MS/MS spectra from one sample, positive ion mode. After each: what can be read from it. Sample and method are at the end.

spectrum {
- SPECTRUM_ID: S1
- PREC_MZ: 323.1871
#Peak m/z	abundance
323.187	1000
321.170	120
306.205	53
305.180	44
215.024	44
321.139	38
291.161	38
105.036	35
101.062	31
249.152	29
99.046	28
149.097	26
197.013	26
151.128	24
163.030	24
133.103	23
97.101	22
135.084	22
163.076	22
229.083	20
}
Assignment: Composition C16H28NaO5+; not identified further. This scan alone may not settle the call. RT = 4.1 min

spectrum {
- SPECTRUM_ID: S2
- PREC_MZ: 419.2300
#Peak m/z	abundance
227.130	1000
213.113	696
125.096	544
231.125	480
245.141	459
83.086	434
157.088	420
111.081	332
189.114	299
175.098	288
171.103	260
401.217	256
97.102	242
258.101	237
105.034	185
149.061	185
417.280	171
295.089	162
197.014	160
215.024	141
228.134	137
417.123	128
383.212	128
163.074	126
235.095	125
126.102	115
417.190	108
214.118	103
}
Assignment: Best ion formula, uncertain: C20H35O9+. RT = 4.7 min.
Peak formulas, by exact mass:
- 401.217 = C20H33O8+ (loss of H2O)
- 383.212 = C20H31O7+ (loss of 2 H2O)
- 245.141 = C12H21O5+ (loss of C8H14O4)
- 231.125 = C11H19O5+ (loss of C9H16O4)
- 227.130 = C12H19O4+ (loss of C8H16O5)
- 213.113 = C11H17O4+
- 189.114 = C9H17O4+
- 175.098 = C8H15O4+
- 171.103 = C9H15O3+
- 157.088 = C8H13O3+
- 149.061 = C9H9O2+
- 125.096 = C8H13O+
- 111.081 = C7H11O+
- 105.034 = C7H5O+
- 97.102 = C7H13+
- 83.086 = C6H11+

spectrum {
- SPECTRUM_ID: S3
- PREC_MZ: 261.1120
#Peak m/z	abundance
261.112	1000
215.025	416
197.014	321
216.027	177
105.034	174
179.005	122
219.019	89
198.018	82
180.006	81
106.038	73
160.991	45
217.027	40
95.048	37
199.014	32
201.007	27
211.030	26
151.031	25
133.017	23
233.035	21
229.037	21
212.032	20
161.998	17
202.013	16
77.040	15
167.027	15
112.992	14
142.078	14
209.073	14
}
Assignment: Best ion formula, uncertain: C13H18NaO4+. This ion alone may not settle the call. RT = 4.5 min

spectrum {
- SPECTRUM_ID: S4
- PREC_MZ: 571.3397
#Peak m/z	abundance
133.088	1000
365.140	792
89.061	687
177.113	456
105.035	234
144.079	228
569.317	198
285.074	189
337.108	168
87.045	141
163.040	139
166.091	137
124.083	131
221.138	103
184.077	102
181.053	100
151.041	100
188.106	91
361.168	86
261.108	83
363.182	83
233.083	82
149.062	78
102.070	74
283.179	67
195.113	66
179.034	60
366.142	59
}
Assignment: Fragments with one fitting formula: 89.061 C4H9O2+, 87.045 C4H7O2+. RT = 4.0 min

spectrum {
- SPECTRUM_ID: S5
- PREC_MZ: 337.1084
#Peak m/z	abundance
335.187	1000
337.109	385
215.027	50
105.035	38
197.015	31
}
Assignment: Best ion formula, uncertain: C18H18NaO5+. This scan alone may not settle the call. Much of the strong signal is not assigned to this ion. RT = 4.3 min

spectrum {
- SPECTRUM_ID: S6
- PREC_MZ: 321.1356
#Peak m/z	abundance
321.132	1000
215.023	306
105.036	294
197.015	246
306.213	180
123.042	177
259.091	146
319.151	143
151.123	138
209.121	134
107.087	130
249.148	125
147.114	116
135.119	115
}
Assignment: Best ion formula, uncertain: C17H21O6+. This scan alone may not settle the call. RT = 4.1 min

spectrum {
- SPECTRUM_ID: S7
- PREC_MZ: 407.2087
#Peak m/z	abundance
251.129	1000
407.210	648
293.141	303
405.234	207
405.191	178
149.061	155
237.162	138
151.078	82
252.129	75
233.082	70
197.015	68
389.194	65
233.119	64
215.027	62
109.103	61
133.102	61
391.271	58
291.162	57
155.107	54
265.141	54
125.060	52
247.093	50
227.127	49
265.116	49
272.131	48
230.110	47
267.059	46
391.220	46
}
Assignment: Best ion formula, uncertain: C22H31O7+. This scan alone may not settle the call. (p = 0.82). RT = 4.2 min.
Peak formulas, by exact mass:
- 407.210 = precursor
- 389.194 = C22H29O6+ (loss of H2O)
- 293.141 = C16H21O5+ (loss of C6H10O2)
- 291.162 = C17H23O4+ (loss of C5H8O3)
- 251.129 = C14H19O4+ (loss of C8H12O3)
- 233.119 = C14H17O3+ (loss of C8H14O4)
- 233.082 = C13H13O4+ (loss of C9H18O3)
- 227.127 = C12H19O4+ (loss of C10H12O3)
- 155.107 = C9H15O2+
- 149.061 = C9H9O2+
- 133.102 = C10H13+
- 125.060 = C7H9O2+
- 109.103 = C8H13+

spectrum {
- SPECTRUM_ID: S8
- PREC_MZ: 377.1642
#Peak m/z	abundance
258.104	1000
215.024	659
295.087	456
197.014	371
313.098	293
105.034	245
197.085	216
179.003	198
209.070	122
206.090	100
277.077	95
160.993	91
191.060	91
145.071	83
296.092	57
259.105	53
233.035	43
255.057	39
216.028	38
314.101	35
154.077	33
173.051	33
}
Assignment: Candidate ion formulas, none certain: C18H25N4O3S+, score 0.12. RT = 4.6 min

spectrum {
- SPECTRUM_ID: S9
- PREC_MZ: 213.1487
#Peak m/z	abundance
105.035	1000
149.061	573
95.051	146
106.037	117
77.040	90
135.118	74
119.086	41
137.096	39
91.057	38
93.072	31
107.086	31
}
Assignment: Best ion formula, uncertain: C12H21O3+. The call may need more than this one scan. (p = 0.73). RT = 4.4 min.
Peak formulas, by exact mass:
- 135.118 = C10H15+ (loss of C2H6O3)
- 119.086 = C9H11+ (loss of C3H10O3)
- 105.035 = C7H5O+ (loss of C5H16O2)
- 95.051 = C6H7O+ (loss of C6H14O2)
- 77.040 = C6H5+ (loss of C6H16O3)

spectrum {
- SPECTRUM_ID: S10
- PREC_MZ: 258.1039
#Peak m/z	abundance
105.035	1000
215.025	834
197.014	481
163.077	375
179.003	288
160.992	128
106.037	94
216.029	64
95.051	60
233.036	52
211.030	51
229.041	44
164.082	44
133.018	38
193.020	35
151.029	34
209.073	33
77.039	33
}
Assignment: Likely calcium adduct ion: CaC10H20NO4+. (p = 0.52). RT = 4.5 min

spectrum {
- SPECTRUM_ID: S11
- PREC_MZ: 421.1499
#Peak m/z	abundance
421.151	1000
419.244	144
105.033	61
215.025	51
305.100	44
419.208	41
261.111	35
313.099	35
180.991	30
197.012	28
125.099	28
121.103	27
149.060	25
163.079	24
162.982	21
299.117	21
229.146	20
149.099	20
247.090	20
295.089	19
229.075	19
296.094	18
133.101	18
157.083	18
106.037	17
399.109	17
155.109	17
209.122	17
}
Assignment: Best ion formula, uncertain: C19H26NaO9+. This scan alone may not settle the call. RT = 4.5 min

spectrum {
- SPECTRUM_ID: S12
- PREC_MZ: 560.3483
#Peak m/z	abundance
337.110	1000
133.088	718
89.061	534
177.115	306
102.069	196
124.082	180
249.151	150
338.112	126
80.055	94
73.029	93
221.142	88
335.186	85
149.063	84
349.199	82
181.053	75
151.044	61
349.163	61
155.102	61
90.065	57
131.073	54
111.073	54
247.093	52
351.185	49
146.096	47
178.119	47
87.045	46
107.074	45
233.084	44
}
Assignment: Fragments with one fitting formula: 89.061 C4H9O2+, 73.029 C3H5O2+. RT = 4.0 min

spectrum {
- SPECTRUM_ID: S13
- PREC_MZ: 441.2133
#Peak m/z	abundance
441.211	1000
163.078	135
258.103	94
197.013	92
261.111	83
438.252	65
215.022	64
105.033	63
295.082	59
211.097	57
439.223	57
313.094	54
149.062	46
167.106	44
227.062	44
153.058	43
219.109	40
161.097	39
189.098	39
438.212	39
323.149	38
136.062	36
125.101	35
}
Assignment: Best ion formula, uncertain: C20H34NaO9+. RT = 4.6 min.
Peak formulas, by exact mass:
- 441.211 = precursor
- 313.094 = C12H18NaO8+ (loss of C8H16O)
- 295.082 = C12H16NaO7+ (loss of C8H18O2)
- 261.111 = C13H18NaO4+ (loss of C7H16O5)
- 215.022 = C8H7O7+
- 163.078 = C10H11O2+
- 161.097 = C11H13O+
- 149.062 = C9H9O2+

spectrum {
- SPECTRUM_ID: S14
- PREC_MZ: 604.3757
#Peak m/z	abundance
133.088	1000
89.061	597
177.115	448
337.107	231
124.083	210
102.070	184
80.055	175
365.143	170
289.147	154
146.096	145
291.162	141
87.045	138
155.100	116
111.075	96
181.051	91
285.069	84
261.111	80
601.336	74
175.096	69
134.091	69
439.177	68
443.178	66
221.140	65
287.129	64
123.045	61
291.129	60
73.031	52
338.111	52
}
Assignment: Fragments with one fitting formula: 89.061 C4H9O2+, 87.045 C4H7O2+. RT = 4.1 min

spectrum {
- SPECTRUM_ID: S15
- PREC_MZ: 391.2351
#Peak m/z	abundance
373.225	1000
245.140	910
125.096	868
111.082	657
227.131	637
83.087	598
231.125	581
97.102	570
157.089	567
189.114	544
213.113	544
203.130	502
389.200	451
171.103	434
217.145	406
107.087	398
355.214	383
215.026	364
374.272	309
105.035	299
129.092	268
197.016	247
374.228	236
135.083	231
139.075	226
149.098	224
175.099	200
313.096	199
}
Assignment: Best ion formula, uncertain: C19H35O8+. RT = 4.4 min.
Peak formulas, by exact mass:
- 373.225 = C19H33O7+ (loss of H2O)
- 355.214 = C19H31O6+ (loss of 2 H2O)
- 245.140 = C12H21O5+ (loss of C7H14O3)
- 231.125 = C11H19O5+ (loss of C8H16O3)
- 227.131 = C12H19O4+ (loss of C7H16O4)
- 217.145 = C11H21O4+ (loss of C8H14O4)
- 213.113 = C11H17O4+ (loss of C8H18O4)
- 203.130 = C10H19O4+ (loss of C9H16O4)
- 189.114 = C9H17O4+
- 175.099 = C8H15O4+
- 171.103 = C9H15O3+
- 149.098 = C10H13O+
- 139.075 = C8H11O2+
- 135.083 = C9H11O+
- 129.092 = C7H13O2+
- 125.096 = C8H13O+
- 111.082 = C7H11O+
- 107.087 = C8H11+
- 105.035 = C7H5O+
- 97.102 = C7H13+
- 83.087 = C6H11+

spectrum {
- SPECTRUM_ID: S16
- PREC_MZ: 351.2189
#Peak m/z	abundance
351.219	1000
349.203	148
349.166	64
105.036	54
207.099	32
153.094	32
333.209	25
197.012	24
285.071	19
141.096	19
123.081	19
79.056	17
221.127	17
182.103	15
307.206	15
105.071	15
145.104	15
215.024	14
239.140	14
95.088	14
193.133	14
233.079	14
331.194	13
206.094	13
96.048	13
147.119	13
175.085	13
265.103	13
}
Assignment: Best ion formula, uncertain: C20H31O5+. This scan alone may not settle the call. RT = 4.2 min

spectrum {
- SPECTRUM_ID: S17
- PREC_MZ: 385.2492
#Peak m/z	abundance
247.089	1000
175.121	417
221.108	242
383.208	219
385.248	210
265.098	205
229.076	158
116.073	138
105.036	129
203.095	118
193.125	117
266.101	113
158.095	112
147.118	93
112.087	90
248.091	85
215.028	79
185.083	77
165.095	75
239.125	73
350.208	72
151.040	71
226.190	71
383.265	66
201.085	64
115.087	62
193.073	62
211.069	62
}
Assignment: Best ion formula, uncertain: C18H33N4O5+. This scan alone may not settle the call. Much of the strong signal is not assigned to this ion. RT = 4.2 min

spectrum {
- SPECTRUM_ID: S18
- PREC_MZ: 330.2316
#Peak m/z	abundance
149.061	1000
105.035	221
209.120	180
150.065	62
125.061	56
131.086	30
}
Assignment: C17H32NO5+; most likely C17H28O5 as [M+NH4]+. No structure assigned. This scan alone may not settle the call. (p = 0.72). RT = 4.4 min.
Peak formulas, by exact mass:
- 149.061 = C9H9O2+ (loss of C8H23NO3)
- 125.061 = C7H9O2+
- 105.035 = C7H5O+

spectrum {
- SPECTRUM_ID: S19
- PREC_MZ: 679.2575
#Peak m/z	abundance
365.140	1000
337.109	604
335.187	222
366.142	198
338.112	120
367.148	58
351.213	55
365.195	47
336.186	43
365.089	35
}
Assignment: Candidate ion formulas, none certain: C33H43O15+, score 0.25. RT = 4.3 min

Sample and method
Organism: Homo sapiens
MS platform: maXis
Preparation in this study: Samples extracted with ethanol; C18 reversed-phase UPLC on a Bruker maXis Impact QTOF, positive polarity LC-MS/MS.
Clinical group: healthy late preterm infant
Method: C18 RP-UPLC maXis Impact positive mode
Material: oral cavity swab
Tags: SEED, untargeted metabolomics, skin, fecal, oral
